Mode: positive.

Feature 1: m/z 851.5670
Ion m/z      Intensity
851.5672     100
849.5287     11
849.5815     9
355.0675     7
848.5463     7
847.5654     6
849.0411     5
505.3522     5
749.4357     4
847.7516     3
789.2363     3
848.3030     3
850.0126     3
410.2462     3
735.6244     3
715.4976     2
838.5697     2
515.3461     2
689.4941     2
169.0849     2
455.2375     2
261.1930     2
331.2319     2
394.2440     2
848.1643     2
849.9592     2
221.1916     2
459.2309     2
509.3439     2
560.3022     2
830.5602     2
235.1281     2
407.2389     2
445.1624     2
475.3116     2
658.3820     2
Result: Ion formula probably C49H80NaO10+. Another ion of the same compound would help confirm this. It comes off at 5.3 min.

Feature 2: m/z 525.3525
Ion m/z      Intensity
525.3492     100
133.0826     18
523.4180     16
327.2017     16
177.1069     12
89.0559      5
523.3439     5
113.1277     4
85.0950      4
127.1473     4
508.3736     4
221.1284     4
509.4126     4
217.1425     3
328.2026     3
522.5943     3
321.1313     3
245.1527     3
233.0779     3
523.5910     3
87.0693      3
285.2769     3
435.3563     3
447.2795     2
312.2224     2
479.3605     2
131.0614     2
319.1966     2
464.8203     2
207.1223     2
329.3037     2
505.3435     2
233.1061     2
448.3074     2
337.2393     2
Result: Losses from the precursor: HF to 505.3435. Small ions: 127.1473 C9H19+. It comes off at 5.1 min.

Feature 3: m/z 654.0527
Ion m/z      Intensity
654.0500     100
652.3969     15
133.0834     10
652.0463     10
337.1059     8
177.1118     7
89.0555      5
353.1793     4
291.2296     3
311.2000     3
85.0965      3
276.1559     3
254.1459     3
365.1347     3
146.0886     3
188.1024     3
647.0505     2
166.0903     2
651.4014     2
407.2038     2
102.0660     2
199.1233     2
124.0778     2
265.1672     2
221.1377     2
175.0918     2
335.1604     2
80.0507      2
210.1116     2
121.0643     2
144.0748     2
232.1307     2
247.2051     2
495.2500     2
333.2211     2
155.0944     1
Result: Small ions: 144.0748 C5H10N3O2+, 80.0507 C5H6N+. It comes off at 4.5 min.

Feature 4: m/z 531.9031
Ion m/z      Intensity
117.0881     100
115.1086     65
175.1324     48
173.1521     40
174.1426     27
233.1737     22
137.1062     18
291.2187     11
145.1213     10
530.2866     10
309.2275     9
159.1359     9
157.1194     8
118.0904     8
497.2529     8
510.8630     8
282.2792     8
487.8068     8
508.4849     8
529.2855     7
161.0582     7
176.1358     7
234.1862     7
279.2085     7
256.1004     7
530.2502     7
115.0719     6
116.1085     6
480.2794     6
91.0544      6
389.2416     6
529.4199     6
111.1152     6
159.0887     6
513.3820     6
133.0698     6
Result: Small ions: 111.1152 C8H15+, 91.0544 C7H7+. It comes off at 6.0 min.

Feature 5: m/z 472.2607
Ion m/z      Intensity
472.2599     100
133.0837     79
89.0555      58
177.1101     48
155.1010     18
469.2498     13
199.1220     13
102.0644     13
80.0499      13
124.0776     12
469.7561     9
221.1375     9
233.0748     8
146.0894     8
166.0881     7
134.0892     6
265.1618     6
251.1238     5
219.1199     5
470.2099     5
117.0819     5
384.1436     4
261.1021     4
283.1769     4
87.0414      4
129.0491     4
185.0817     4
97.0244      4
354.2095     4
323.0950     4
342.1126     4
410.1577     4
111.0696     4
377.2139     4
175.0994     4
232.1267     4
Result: Small ions: 102.0644 C3H8N3O+, 80.0499 C5H6N+. It comes off at 2.9 min.

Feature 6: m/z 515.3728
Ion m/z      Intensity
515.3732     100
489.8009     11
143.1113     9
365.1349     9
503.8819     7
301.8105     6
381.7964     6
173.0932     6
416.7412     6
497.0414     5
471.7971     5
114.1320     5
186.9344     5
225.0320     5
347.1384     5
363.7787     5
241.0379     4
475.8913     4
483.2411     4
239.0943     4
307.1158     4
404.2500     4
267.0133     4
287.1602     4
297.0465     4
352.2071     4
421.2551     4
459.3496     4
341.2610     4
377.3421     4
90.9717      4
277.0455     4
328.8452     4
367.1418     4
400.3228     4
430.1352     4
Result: Ion formula probably C30H52NaO5+. Another ion of the same compound would help confirm this. It comes off at 6.4 min.

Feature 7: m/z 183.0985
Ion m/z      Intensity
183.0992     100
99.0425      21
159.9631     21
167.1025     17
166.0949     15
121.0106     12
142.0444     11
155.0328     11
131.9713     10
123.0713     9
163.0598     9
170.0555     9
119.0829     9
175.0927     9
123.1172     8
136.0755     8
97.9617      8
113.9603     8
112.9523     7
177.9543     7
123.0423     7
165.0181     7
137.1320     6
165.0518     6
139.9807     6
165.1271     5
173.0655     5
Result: Losses from the precursor: CH2O2 + H2O to 119.0829. It comes off at 2.6 min.

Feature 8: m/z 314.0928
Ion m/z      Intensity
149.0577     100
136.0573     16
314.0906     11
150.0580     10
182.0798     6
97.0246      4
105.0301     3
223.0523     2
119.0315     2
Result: No confident match or formula. It comes off at 0.4 min.

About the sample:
Source: Homo sapiens
MS platform: maXis
Clinical group: healthy
Material: skin
Study: DrugMetabolism
Keywords: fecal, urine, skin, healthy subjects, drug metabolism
